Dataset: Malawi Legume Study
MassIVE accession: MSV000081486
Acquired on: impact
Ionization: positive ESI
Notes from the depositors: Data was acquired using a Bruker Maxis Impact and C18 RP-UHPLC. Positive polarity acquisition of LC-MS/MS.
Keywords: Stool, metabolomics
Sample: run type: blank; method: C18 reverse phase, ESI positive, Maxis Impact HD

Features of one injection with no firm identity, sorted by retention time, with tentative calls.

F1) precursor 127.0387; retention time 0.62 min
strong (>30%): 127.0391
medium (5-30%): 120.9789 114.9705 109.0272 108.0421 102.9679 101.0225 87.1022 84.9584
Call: Likely inorganic or metal-containing ion. Estimated probability 0.80.

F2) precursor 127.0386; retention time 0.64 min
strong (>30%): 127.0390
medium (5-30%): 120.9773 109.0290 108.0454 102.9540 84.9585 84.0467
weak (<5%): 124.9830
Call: Tentative composition C6H7O3+.

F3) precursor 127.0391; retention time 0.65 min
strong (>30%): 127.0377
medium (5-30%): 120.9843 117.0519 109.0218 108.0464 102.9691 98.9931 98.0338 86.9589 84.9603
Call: Tentative composition C6H7O3+. The call may need more than this one scan.

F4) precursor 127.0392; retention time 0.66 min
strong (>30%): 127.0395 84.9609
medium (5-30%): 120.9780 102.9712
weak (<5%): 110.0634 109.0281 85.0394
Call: Tentative composition C6H7O3+.

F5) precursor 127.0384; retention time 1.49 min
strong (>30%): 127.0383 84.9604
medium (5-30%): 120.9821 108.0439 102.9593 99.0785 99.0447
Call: Tentative composition C6H7O3+. This scan alone may not settle the call.

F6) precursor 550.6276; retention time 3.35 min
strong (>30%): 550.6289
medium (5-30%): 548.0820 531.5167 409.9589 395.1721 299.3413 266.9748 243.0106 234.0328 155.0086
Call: Tentative composition C38H80N+.

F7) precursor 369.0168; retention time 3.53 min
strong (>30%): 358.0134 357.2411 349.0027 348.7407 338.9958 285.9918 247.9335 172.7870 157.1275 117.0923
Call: Small ions: 117.0923 C6H13O2+.

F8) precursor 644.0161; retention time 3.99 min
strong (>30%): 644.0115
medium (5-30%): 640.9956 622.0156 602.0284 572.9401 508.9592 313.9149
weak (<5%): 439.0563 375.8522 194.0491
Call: Unassigned.

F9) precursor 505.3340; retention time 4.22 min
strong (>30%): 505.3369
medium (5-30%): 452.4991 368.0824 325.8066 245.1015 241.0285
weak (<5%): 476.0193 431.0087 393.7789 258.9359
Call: Composition C24H50NaO9+; not identified further. This ion alone may not settle the call.

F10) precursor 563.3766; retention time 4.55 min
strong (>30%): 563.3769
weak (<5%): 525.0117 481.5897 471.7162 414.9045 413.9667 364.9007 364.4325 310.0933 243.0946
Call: Composition C27H56NaO10+; not identified further. This ion alone may not settle the call.

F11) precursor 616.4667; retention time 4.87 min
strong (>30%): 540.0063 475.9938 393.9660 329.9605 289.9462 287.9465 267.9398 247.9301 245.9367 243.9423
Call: Tentative composition C30H66NO11+. This scan alone may not settle the call. Much of the strong signal is not assigned to this ion.

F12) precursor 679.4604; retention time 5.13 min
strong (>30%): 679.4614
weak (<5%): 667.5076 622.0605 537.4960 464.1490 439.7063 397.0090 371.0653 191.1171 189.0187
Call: Tentative composition C33H68NaO12+. This ion alone may not settle the call.

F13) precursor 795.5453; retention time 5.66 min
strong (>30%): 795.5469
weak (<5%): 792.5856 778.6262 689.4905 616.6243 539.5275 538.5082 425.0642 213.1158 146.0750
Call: Tentative composition C39H80NaO14+. This ion alone may not settle the call.

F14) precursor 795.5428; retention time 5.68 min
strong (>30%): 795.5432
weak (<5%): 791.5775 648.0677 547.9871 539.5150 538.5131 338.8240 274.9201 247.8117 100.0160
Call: Tentative composition C39H80NaO14+. This ion alone may not settle the call.

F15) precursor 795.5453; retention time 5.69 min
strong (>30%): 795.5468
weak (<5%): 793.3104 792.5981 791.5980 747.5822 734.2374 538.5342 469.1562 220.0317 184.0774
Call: Tentative composition C39H80NaO14+. This ion alone may not settle the call.

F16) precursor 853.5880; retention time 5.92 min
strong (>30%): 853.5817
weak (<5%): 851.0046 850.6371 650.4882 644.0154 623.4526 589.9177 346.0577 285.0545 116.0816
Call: Composition C42H86NaO15+; not identified further. This ion alone may not settle the call.

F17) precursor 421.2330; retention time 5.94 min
strong (>30%): 421.2341 [C18H39NaO7P+ precursor]
medium (5-30%): 321.1450 [C12H27NaO6P+] 146.9816 [C2H5NaO4P+]
weak (<5%): 390.7625 277.0538 221.0561 203.0366 190.9921 175.0284 164.9929 [C2H7NaO5P+]
Call: Tentatively Tri(butoxyethyl)phosphate, CCCCOCCOP(=O)(OCCOCCCC)OCCOCCCC (C18H39O7P, [M+Na]+). Estimated probability 0.62.
Candidates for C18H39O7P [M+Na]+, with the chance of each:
Tri(butoxyethyl)phosphate, CCCCOCCOP(=O)(OCCOCCCC)OCCOCCCC 0.68
none of these 0.32

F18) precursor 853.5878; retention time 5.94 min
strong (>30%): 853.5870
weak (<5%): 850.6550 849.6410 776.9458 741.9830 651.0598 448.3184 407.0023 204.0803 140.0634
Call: Composition C42H86NaO15+; not identified further. This ion alone may not settle the call.

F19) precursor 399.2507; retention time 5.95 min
strong (>30%): 399.2487 [C18H40O7P+ precursor] 299.1612 [C12H28O6P+] 199.0743
medium (5-30%): 397.2895 376.9983 300.1631 296.3026 225.0911 143.0099 [C2H8O5P+] 101.0956 [C6H13O+]
Call: [M+H]+ of C18H39O7P; probably Tri(butoxyethyl)phosphate, CCCCOCCOP(=O)(OCCOCCCC)OCCOCCCC or a near isomer. This scan alone may not settle the call. Estimated probability 0.83.
Candidates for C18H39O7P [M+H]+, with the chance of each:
Tri(butoxyethyl)phosphate, CCCCOCCOP(=O)(OCCOCCCC)OCCOCCCC 0.57
tris[1-(2-methylpropoxy)ethyl] phosphate, CC(C)COC(C)OP(=O)(OC(C)OCC(C)C)OC(C)OCC(C)C 0.10
none of these 0.33

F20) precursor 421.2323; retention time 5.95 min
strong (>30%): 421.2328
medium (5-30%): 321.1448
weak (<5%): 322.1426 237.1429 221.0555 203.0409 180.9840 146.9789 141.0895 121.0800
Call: Tentatively Tri(butoxyethyl)phosphate, CCCCOCCOP(=O)(OCCOCCCC)OCCOCCCC (C18H39O7P, [M+Na]+).

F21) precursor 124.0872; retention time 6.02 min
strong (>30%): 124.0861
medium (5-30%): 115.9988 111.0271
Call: Tentative composition C6H10N3+. This scan alone may not settle the call.

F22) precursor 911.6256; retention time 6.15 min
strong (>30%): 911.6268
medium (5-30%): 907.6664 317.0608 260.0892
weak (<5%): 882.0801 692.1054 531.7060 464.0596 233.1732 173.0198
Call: Composition C45H92NaO16+; not identified further. This ion alone may not settle the call.

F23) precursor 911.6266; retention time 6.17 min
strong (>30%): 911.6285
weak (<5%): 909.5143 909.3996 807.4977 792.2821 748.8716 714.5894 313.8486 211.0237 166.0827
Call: Composition C45H92NaO16+; not identified further. This ion alone may not settle the call.

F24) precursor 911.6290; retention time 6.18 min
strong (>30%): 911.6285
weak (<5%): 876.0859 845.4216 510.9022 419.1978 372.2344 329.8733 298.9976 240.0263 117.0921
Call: Composition C45H92NaO16+; not identified further. This ion alone may not settle the call.

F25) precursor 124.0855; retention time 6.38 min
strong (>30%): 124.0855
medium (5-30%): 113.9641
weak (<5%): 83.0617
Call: Tentative composition C4H11N3Na+. This scan alone may not settle the call.

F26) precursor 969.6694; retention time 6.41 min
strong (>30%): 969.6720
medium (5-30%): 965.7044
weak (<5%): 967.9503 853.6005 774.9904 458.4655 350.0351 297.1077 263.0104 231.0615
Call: Composition C48H98NaO17+; not identified further. This ion alone may not settle the call.

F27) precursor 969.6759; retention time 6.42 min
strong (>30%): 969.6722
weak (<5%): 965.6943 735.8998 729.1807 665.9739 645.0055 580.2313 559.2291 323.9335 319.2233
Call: Composition C48H98NaO17+; not identified further. This ion alone may not settle the call.

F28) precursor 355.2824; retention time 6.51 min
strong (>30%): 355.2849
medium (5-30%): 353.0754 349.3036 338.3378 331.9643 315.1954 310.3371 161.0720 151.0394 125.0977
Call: Tentative composition C21H39O4+. This scan alone may not settle the call.

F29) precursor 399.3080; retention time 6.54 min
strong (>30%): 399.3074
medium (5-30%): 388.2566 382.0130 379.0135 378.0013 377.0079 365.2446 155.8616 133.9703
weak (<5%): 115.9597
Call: Tentative composition C21H44NaO5+. This ion alone may not settle the call.

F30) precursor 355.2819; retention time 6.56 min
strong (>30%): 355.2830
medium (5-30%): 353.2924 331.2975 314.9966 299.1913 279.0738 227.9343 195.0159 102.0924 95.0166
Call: Tentative composition C21H39O4+. This scan alone may not settle the call.

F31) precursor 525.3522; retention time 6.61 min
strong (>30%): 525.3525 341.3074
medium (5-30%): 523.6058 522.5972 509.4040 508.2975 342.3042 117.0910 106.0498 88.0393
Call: Small ions: 106.0498 C3H8NO3+, 88.0393 C3H6NO2+.

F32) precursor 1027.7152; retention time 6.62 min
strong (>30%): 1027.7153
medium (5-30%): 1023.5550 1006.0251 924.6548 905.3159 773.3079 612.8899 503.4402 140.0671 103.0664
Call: Tentative composition C51H104NaO18+. This ion alone may not settle the call.

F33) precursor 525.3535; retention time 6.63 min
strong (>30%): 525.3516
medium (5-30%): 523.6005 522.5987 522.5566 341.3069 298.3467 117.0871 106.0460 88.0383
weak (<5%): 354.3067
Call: Small ions: 88.0383 C3H6NO2+.

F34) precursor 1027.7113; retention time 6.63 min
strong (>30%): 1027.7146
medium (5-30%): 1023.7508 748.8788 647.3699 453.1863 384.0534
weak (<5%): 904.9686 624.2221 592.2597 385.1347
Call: Tentative composition C51H104NaO18+. This ion alone may not settle the call.
